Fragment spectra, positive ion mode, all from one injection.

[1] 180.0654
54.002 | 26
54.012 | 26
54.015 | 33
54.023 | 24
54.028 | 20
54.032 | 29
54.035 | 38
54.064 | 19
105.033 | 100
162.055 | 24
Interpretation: The ion is C9H10NO3+. A better scan would help confirm this. Much of the strong signal is not assigned to this ion. Retention time: 242 s.

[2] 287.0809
70.921 | 5
129.058 | 8
129.099 | 7
129.154 | 7
143.032 | 7
177.067 | 100 <C7H14O3P+>
192.777 | 9
192.824 | 8
192.936 | 7
262.782 | 6
Interpretation: Ion formula probably C9H21O6P2+. A better scan would help confirm this. Retention time: 256 s.
Ranked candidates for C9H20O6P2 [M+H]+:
CCC1(COP(C)(=O)OC)COP(C)(=O)OC1 32%
other 68%

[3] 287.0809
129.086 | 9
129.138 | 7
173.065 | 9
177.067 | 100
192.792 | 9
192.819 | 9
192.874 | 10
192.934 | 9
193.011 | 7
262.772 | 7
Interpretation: Not annotated. Retention time: 306 s.

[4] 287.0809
129.039 | 7
129.052 | 9
129.095 | 9
143.021 | 11
177.067 | 100 <C7H14O3P+>
192.836 | 12
192.937 | 7
192.954 | 8
193.009 | 8
262.762 | 8
Interpretation: Ion formula probably C9H21O6P2+. A better scan would help confirm this. Retention time: 353 s.
Ranked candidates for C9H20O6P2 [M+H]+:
CCC1(COP(C)(=O)OC)COP(C)(=O)OC1 24%
other 76%

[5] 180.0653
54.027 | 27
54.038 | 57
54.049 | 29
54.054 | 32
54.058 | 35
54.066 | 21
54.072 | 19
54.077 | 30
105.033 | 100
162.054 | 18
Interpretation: Tentatively Hippuric acid, O=C(O)CNC(=O)c1ccccc1 or a related isomer (C9H9NO3, [M+H]+). Much of the strong signal is not assigned to this ion. Retention time: 394 s.

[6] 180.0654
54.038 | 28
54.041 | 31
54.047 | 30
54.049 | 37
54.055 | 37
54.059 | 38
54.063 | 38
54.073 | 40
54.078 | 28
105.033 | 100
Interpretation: The ion is C9H10NO3+. A better scan would help confirm this. Much of the strong signal is not assigned to this ion. Retention time: 444 s.

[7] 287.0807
129.083 | 12
129.108 | 8
143.032 | 10
156.979 | 8
177.067 | 100 <C7H14O3P+>
192.803 | 9
192.823 | 9
193.016 | 12
193.093 | 8
262.766 | 10
Interpretation: Ion formula probably C9H21O6P2+. A better scan would help confirm this. Retention time: 455 s.
Ranked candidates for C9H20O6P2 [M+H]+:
CCC1(COP(C)(=O)OC)COP(C)(=O)OC1 24%
other 76%

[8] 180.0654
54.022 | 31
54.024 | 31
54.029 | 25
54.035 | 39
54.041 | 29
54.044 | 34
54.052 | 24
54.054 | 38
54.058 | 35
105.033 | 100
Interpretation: The ion is C9H10NO3+. A better scan would help confirm this. Much of the strong signal is not assigned to this ion. Retention time: 491 s.

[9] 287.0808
129.090 | 6
129.108 | 7
129.133 | 8
143.022 | 7
177.067 | 100 <C7H14O3P+>
192.834 | 8
192.887 | 8
192.900 | 8
192.985 | 8
262.769 | 8
Interpretation: Ion formula probably C9H21O6P2+. Retention time: 503 s.
Ranked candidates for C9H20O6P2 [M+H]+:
CCC1(COP(C)(=O)OC)COP(C)(=O)OC1 43%
other 57%

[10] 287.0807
129.053 | 6 <C6H9O3+>
129.093 | 6
129.126 | 6
143.018 | 7
177.067 | 100 <C7H14O3P+>
192.774 | 6
192.813 | 6
192.876 | 7
192.892 | 6
192.930 | 6
Interpretation: Tentatively CCC1(COP(C)(=O)OC)COP(C)(=O)OC1 (C9H20O6P2, [M+H]+). A better scan would help confirm this. Retention time: 549 s.
Ranked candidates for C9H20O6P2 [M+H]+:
CCC1(COP(C)(=O)OC)COP(C)(=O)OC1 62%
other 38%

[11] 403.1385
129.135 | 21
143.024 | 21
192.893 | 22
193.008 | 22
341.372 | 56
369.097 | 25 <C20H17O7+>
370.103 | 61 <C20H18O7+•>
373.091 | 100 <C19H17O8+>
387.106 | 66 <C20H19O8+>
388.115 | 63 <C20H20O8+•>
Interpretation: C21H23O8+; most likely C21H22O8 as [M+H]+. No structure assigned. Retention time: 561 s.
Ranked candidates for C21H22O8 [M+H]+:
Hexamethylquercetagetin, COc1ccc(-c2oc3cc(OC)c(OC)c(OC)c3c(=O)c2OC)cc1OC 22%
Nobiletin, COc1ccc(-c2cc(=O)c3c(OC)c(OC)c(OC)c(OC)c3o2)cc1OC 6%
3,5,7,2',4',5'-Hexamethoxyflavone, COc1cc(OC)c2c(=O)c(OC)c(-c3cc(OC)c(OC)cc3OC)oc2c1 5%
COc1ccc(OC)c(-c2cc(=O)c3c(OC)c(OC)c(OC)c(OC)c3o2)c1 4%
other 63%

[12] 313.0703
129.063 | 9
129.105 | 13
129.157 | 10
192.816 | 10
192.847 | 11
192.923 | 9
192.964 | 11
193.036 | 9
262.771 | 11
285.075 | 100 <C16H13O5+>
Interpretation: C17H13O6+; most likely C17H12O6 as [M+H]+. No structure assigned. Retention time: 569 s.
Ranked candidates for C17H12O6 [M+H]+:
Aflatoxin b1, COc1cc2c(c3oc(=O)c4c(c13)CCC4=O)C1C=COC1O2 26%
other 74%

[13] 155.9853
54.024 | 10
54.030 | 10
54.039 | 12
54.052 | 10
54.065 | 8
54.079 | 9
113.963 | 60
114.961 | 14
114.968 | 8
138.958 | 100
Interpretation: Losses from the precursor: NH3 to 138.958. Retention time: 684 s.

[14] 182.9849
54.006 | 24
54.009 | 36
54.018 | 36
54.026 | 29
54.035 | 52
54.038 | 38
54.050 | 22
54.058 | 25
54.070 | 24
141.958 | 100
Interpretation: Unknown. Retention time: 687 s.

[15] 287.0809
128.996 | 9
129.023 | 14
129.066 | 11
129.076 | 13
129.121 | 10
143.014 | 12
173.048 | 17
177.067 | 100 <C7H14O3P+>
192.775 | 10
192.842 | 12
Interpretation: Ion formula probably C9H21O6P2+. Retention time: 706 s.
Ranked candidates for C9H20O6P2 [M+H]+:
CCC1(COP(C)(=O)OC)COP(C)(=O)OC1 38%
other 62%

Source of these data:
Mass spectrometer: LTQ Orbitrap
Sample: run type: blank; method: positive ionization, DDA, LTQ Orbitrap
Study: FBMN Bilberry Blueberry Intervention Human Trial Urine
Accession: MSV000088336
